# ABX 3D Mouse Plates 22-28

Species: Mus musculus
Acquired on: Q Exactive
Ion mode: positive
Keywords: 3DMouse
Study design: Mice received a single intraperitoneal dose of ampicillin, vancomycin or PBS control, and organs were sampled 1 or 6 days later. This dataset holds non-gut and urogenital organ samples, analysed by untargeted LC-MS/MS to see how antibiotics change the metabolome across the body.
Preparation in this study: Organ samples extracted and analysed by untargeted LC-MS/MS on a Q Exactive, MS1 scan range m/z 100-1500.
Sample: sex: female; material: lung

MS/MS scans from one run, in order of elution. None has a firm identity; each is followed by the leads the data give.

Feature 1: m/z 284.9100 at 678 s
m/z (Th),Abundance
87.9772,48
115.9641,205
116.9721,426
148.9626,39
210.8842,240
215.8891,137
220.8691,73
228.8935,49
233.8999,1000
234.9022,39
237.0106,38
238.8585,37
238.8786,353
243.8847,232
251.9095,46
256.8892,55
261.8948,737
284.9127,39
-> Reads as inorganic or metal-containing ion.

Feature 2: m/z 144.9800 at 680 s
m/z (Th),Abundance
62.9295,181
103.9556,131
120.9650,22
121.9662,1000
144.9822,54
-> Reads as inorganic or metal-containing ion. This scan alone may not settle the call.

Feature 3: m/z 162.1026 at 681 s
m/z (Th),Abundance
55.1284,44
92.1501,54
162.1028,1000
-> Composition C9H12N3+; not identified further. This scan alone may not settle the call.

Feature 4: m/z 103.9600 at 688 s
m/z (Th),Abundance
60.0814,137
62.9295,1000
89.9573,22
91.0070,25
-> Reads as inorganic or metal-containing ion.

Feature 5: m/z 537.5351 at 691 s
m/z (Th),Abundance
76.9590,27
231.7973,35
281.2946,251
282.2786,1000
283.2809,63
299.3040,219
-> Tentatively N-[2-(hexadecanoylamino)ethyl]hexadecanamide, CCCCCCCCCCCCCCCC(=O)NCCNC(=O)CCCCCCCCCCCCCCC or a related isomer (C34H68N2O2, [M+H]+). Likely class: Fatty Acyls.
Annotated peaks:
m/z 281.2946 C18H37N2+
m/z 282.2786 C18H36NO+
Possible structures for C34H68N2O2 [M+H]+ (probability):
N-[2-(hexadecanoylamino)ethyl]hexadecanamide, CCCCCCCCCCCCCCCC(=O)NCCNC(=O)CCCCCCCCCCCCCCC, p=68%
something else, p=32%

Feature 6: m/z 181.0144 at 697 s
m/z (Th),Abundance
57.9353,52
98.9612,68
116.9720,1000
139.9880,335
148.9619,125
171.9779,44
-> Reads as inorganic or metal-containing ion.

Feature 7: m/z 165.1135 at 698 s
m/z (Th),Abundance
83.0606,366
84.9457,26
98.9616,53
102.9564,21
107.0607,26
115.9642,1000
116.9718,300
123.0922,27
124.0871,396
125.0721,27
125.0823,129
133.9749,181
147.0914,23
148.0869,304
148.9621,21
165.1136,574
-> Composition C8H13N4+; not identified further. This scan alone may not settle the call.

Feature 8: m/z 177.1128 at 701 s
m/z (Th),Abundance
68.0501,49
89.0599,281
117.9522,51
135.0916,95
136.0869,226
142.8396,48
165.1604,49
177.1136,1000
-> Ion formula probably C9H13N4+. This scan alone may not settle the call.

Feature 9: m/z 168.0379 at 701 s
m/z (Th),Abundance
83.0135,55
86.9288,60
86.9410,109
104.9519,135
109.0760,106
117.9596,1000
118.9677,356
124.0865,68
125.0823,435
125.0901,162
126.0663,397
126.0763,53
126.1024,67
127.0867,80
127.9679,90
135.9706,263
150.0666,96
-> No confident formula. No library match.

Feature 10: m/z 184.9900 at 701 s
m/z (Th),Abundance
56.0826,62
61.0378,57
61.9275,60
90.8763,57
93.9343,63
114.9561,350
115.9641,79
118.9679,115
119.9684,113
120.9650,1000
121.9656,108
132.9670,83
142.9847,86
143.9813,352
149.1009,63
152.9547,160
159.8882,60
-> Reads as inorganic or metal-containing ion.

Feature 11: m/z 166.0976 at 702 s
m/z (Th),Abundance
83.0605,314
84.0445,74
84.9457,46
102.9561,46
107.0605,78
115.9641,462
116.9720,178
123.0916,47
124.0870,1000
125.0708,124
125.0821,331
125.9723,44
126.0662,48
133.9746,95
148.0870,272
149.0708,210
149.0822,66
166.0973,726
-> C8H12N3O+; most likely C8H11N3O as [M+H]+. No structure assigned.
Annotated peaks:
m/z 83.0605 C4H7N2+ (loss of C4H5NO)
m/z 84.0445 C4H6NO+ (loss of C4H6N2)
m/z 107.0605 C6H7N2+ (loss of C2H5NO)
m/z 123.0916 C7H11N2+ (loss of HNCO)
m/z 124.0870 C6H10N3+ (loss of C2H2O)
m/z 125.0708 C6H9N2O+ (loss of C2H3N)
m/z 126.0662 C5H8N3O+ (loss of C3H4)
m/z 148.0870 C8H10N3+ (loss of H2O)
m/z 149.0708 C8H9N2O+ (loss of NH3)
m/z 166.0973 C8H12N3O+ (precursor)
Possible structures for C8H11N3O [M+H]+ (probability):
CC(=O)Nc1cc(C)cc(N)n1 (in silico), p=5%
CC(=O)Nc1c(N)cccc1N (in silico), p=4%
CC(=O)Nc1nc(N)ccc1C (in silico), p=3%
something else, p=88%

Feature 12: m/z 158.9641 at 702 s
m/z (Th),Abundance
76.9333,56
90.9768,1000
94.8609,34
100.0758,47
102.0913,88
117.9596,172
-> Reads as inorganic or metal-containing ion.

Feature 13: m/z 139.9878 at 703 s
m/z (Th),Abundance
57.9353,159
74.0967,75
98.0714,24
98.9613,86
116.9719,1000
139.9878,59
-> Likely nickel adduct ion: NiC4H6N2+.

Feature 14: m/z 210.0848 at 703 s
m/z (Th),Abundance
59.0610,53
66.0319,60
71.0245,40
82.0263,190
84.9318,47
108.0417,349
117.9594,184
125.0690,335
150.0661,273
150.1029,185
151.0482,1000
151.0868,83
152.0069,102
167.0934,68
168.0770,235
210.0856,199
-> Ion formula probably C7H13N3NaO3+.
Annotated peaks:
m/z 59.0610 C2H7N2+
m/z 66.0319 C2H5NNa+
m/z 82.0263 C2H5NNaO+
m/z 108.0417 C4H7NNaO+
m/z 125.0690 C4H10N2NaO+ (loss of C3H3NO2)
m/z 150.0661 C7H8N3O+ (loss of H5NaO2)
m/z 151.0482 C5H8N2NaO2+ (loss of C2H5NO)
m/z 152.0069 C3H3N3NaO3+ (loss of C4H10)
m/z 168.0770 C7H10N3O2+ (loss of H3NaO)
m/z 210.0856 C7H13N3NaO3+ (precursor)
Possible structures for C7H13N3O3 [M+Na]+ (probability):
CC(=O)NC(=O)NC(C)NC(C)=O (in silico), p=17%
something else, p=83%

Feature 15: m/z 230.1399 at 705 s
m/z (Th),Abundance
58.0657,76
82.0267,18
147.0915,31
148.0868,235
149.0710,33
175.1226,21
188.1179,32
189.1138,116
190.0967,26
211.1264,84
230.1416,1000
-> Fragments with one fitting formula: 148.0868 C8H10N3+, 147.0915 C9H11N2+, 58.0657 C3H8N+. No confident formula. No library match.
